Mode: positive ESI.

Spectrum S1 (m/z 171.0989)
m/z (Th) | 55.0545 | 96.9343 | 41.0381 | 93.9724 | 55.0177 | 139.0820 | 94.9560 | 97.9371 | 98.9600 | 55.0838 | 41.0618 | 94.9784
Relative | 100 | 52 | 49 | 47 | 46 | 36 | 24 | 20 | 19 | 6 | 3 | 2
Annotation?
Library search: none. No formula scored well.

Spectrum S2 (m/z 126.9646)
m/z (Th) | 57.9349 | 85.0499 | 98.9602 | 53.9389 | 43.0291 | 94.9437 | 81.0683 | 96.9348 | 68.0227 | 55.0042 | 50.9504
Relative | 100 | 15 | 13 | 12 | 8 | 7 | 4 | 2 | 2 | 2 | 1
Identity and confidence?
Likely inorganic or metal-containing ion. (p = 0.80).

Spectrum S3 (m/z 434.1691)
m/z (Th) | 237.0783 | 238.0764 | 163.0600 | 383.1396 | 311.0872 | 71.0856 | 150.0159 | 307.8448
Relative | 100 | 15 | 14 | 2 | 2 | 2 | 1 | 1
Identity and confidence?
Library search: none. Candidate ion formulas, none certain: C24H24N3O5+ (score 0.10, explains 90%).

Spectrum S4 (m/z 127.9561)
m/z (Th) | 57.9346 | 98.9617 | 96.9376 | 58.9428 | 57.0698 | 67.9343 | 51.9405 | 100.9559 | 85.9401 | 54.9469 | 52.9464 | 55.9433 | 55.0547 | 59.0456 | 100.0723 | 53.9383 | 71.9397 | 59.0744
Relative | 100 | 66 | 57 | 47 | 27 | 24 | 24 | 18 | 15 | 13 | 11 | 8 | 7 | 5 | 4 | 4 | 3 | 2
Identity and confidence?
Likely inorganic or metal-containing ion. (p = 0.80).

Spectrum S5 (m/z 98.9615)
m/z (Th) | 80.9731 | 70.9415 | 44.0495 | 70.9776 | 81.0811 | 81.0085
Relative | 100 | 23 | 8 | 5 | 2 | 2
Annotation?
Likely inorganic or metal-containing ion. (p = 0.80).

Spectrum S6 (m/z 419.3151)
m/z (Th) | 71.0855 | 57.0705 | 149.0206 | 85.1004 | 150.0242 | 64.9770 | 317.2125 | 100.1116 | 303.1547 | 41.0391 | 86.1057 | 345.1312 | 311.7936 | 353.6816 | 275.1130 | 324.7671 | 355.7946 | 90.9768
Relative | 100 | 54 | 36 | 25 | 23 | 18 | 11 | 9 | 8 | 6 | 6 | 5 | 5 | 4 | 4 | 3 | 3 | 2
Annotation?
Best ion formula, uncertain: C26H43O4+. This spectrum alone may not be enough to confirm it. (p = 0.74).
Peak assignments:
- 41.0391: C3H5+
- 57.0705: C4H9+
- 71.0855: C5H11+
- 85.1004: C6H13+

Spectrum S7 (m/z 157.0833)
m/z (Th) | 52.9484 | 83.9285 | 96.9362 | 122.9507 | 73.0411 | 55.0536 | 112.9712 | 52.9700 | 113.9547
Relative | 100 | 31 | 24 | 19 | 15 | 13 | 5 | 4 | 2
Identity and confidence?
Likely inorganic or metal-containing ion. (p = 0.80).

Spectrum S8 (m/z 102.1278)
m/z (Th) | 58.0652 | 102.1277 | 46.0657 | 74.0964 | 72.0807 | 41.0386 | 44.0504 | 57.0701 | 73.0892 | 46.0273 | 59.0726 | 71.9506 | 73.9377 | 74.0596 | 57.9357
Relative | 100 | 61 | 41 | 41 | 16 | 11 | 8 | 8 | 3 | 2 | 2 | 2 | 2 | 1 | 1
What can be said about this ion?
Likely Triethylamine, CCN(CC)CC (C6H15N, [M+H]+). Likely class: Organonitrogen compounds. (p = 0.80).
Possible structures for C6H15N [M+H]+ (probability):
- 0.80 Triethylamine, CCN(CC)CC
- 0.20 other
Peak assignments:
- 41.0386: C3H5+ loss of C3H11N
- 46.0657: C2H8N+ loss of C4H8
- 57.0701: C4H9+ loss of C2H7N
- 58.0652: C3H8N+ loss of C3H8
- 72.0807: C4H10N+ loss of C2H6
- 74.0964: C4H12N+ loss of C2H4
- 102.1277: C6H16N+ (precursor)

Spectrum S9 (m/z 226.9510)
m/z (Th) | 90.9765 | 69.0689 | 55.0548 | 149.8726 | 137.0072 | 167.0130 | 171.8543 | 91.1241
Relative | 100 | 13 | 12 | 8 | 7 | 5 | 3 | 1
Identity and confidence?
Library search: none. No formula scored well.

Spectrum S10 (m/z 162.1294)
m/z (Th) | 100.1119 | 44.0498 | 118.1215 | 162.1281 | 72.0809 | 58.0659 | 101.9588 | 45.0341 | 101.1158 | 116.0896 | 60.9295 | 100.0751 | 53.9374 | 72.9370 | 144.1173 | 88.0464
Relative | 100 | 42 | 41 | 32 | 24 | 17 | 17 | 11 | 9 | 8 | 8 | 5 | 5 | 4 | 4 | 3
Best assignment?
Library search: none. No formula scored well. Small ions: 100.1119 C6H14N+, 72.0809 C4H10N+, 58.0659 C3H8N+, 44.0498 C2H6N+.

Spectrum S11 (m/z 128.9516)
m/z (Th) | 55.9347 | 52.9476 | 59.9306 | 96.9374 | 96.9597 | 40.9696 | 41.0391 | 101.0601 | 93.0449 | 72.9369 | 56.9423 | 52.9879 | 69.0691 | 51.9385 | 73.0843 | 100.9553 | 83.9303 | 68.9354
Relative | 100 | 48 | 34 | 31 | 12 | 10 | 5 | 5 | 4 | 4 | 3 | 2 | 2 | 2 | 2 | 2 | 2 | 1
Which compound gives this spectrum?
Likely inorganic or metal-containing ion. (p = 0.80).

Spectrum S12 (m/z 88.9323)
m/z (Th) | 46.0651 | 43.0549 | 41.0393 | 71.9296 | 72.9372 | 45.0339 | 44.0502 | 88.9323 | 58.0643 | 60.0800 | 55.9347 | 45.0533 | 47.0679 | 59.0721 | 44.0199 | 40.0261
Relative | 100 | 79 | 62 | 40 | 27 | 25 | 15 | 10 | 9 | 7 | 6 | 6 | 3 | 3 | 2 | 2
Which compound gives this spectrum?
Reads as iron adduct ion (FeHO2+). (p = 0.97).

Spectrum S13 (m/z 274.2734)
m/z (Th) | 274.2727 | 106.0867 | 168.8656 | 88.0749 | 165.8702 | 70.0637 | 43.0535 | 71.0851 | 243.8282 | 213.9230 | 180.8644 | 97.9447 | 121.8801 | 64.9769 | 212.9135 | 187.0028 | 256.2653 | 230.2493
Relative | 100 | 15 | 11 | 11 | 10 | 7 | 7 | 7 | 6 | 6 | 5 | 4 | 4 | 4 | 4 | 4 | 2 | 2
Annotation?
The ion is C16H36NO2+.

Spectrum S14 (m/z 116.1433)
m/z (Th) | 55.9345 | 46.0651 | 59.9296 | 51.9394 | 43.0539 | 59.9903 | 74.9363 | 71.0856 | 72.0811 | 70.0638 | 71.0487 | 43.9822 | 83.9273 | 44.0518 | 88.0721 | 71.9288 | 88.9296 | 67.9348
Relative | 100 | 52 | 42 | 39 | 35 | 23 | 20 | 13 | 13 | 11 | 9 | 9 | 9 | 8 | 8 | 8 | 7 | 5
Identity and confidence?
Likely formula C7H17N ([M+H]+, ion C7H18N+). Some main peaks are unassigned, so the spectrum may be mixed.

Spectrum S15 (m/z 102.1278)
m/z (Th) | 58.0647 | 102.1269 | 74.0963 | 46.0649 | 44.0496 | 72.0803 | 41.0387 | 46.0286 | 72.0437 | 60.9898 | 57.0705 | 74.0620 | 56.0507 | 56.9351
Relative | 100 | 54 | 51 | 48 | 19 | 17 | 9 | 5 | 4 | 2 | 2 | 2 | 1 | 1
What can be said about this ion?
Likely Triethylamine, CCN(CC)CC (C6H15N, [M+H]+). Likely class: Organonitrogen compounds. (p = 0.80).
Possible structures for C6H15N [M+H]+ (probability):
- 0.80 Triethylamine, CCN(CC)CC
- 0.20 other
Peak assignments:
- 41.0387: C3H5+ loss of C3H11N
- 44.0496: C2H6N+ loss of C4H10
- 46.0649: C2H8N+ loss of C4H8
- 58.0647: C3H8N+ loss of C3H8
- 72.0803: C4H10N+ loss of C2H6
- 74.0963: C4H12N+ loss of C2H4
- 102.1269: C6H16N+ (precursor)

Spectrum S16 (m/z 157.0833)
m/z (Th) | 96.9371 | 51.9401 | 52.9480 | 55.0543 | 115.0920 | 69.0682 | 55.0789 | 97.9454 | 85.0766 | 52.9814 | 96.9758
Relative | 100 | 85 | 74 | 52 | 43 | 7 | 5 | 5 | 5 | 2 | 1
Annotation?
Likely inorganic or metal-containing ion. (p = 0.80).

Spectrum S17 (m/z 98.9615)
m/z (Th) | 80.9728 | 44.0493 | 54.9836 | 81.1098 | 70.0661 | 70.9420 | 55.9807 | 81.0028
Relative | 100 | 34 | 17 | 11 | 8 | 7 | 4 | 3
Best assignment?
Likely inorganic or metal-containing ion. (p = 0.80).

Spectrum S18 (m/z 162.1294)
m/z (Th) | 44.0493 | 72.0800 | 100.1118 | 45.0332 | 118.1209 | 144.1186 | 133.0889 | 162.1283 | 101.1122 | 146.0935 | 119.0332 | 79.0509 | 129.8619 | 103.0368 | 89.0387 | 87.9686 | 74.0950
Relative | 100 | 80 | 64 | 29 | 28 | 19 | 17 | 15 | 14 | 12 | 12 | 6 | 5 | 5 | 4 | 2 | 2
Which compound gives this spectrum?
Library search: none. No formula scored well. Precursor loses H2O to 144.1186. Small ions: 100.1118 C6H14N+, 72.0800 C4H10N+, 44.0493 C2H6N+.

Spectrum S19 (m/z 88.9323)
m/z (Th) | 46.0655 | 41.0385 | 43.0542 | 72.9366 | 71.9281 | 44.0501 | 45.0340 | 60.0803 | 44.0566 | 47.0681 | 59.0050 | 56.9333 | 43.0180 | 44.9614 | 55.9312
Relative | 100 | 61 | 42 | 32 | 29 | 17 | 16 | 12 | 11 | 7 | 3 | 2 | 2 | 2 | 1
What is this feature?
Reads as iron adduct ion (FeHO2+). (p = 0.97).

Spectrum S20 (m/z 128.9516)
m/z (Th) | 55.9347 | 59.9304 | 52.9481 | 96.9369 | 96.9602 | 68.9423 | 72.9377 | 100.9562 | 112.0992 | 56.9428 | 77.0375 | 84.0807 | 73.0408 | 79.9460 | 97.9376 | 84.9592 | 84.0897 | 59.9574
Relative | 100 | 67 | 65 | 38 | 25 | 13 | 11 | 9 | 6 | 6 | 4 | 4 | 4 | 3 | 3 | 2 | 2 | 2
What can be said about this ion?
Likely inorganic or metal-containing ion. (p = 0.80).

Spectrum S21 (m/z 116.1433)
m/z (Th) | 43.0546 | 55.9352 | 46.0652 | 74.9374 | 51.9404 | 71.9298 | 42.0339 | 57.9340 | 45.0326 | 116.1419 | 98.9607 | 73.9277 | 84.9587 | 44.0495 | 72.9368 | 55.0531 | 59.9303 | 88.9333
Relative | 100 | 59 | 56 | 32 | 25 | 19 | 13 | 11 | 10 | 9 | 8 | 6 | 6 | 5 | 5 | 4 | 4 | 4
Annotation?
Likely formula C7H17N ([M+H]+, ion C7H18N+).

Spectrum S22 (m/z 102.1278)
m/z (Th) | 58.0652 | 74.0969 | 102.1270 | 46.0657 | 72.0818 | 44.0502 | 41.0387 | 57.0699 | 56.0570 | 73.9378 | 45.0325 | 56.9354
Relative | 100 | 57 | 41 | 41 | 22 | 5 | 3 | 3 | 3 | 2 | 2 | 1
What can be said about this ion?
Likely Triethylamine, CCN(CC)CC (C6H15N, [M+H]+). Likely class: Organonitrogen compounds. (p = 0.80).
Possible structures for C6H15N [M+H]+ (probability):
- 0.80 Triethylamine, CCN(CC)CC
- 0.20 other
Peak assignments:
- 44.0502: C2H6N+ loss of C4H10
- 46.0657: C2H8N+ loss of C4H8
- 58.0652: C3H8N+ loss of C3H8
- 74.0969: C4H12N+ loss of C2H4
- 102.1270: C6H16N+ (precursor)

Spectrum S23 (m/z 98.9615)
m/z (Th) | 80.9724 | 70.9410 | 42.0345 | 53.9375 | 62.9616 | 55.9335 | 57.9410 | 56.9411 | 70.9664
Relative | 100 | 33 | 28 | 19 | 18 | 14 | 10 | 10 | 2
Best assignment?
Likely inorganic or metal-containing ion. (p = 0.80).

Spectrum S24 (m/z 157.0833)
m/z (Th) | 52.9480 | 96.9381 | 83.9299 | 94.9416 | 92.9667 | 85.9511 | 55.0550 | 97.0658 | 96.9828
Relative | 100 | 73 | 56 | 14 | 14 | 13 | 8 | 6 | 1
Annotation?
Likely inorganic or metal-containing ion. (p = 0.80).

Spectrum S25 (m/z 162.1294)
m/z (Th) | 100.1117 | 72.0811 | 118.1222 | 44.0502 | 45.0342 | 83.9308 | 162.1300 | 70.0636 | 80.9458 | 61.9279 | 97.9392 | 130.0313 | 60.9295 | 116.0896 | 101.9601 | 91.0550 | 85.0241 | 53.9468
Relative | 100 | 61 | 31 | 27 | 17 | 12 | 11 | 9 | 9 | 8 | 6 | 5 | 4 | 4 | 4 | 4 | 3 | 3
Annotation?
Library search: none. No formula scored well. Small ions: 100.1117 C6H14N+, 44.0502 C2H6N+.

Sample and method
Organism: Homo sapiens
MS platform: 6545 Q-TOF LC/MS
Data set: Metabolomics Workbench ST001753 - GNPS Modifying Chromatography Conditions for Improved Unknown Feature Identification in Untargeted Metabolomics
